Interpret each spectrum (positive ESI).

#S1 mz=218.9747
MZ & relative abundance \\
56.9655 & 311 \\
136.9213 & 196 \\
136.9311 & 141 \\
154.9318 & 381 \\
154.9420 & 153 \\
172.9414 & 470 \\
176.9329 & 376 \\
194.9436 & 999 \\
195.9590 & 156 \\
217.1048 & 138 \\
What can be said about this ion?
Reads as inorganic or metal-containing ion. Retention 1.3 min.

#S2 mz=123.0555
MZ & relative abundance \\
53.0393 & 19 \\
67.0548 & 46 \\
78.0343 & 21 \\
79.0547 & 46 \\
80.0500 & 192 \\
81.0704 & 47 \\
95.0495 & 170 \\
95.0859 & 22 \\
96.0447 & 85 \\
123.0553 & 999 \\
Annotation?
Tentatively Nicotinamide, NC(=O)c1cccnc1 or a related isomer (C6H6N2O, [M+H]+). Class: Pyridines and derivatives. Retention 1.3 min.
Peak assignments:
  53.0393 C4H5+ (loss of C2H2N2O)
  67.0548 C5H7+ (loss of CN2O)
  78.0343 C5H4N+ (loss of CH3NO)
  80.0500 C5H6N+ (loss of HNCO)
  96.0447 C5H6NO+ (loss of HCN)
  123.0553 C6H7N2O+ (precursor)
Structure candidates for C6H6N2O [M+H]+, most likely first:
  Nicotinamide, NC(=O)c1cccnc1: 42%
  other: 58%

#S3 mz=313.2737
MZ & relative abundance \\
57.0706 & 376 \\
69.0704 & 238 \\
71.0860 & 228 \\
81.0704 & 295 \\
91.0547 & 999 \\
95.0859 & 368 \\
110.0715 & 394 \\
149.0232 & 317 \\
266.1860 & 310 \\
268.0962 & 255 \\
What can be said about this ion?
Composition C19H37O3+; not identified further. This scan alone may not settle the call. Retention 1.3 min.
Peak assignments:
  57.0706 C4H9+
  69.0704 C5H9+
  71.0860 C5H11+
  81.0704 C6H9+
  91.0547 C7H7+
  95.0859 C7H11+

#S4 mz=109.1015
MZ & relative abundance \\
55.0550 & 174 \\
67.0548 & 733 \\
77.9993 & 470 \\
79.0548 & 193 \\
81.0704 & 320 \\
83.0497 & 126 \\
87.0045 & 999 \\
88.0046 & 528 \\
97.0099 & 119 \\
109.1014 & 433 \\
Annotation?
Best ion formula, uncertain: C8H13+. This scan alone may not settle the call. Much of the strong signal is not assigned to this ion. Retention 1.3 min.

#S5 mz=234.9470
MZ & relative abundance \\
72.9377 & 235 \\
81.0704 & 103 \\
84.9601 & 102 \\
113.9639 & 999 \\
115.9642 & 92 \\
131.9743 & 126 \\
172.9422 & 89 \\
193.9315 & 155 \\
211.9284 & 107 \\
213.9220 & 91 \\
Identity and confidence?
Reads as inorganic or metal-containing ion. Retention 1.3 min.

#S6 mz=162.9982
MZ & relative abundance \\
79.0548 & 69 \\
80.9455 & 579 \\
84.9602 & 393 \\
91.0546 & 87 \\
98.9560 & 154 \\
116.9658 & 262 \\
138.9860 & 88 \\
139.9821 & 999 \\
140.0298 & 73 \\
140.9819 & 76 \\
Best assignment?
Reads as inorganic or metal-containing ion. Retention 1.3 min.

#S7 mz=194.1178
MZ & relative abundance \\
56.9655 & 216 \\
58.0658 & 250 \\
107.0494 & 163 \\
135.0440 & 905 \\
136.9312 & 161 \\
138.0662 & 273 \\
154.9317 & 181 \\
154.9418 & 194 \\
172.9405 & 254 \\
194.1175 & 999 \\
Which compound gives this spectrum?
C11H16NO2+; most likely C11H15NO2 as [M+H]+. No structure assigned. Retention 1.3 min.
Peak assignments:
  58.0658 C3H8N+
  107.0494 C7H7O+ (loss of C4H9NO)
  135.0440 C8H7O2+ (loss of C3H9N)
  194.1175 C11H16NO2+ (precursor)

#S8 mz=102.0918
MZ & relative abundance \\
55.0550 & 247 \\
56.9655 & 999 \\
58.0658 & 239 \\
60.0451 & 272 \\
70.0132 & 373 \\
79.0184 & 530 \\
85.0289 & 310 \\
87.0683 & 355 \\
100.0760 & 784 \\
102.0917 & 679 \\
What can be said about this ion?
Best ion formula, uncertain: C5H12NO+. Retention 1.3 min.

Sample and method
Source: Mus musculus
Instrument: Q Exactive
This injection: material: heart slices; latitude and longitude as deposited: 35.19 N, 97.44 W; method: C8 column, positive mode, Q Exactive; extract: methanol-water (1:1)
Title: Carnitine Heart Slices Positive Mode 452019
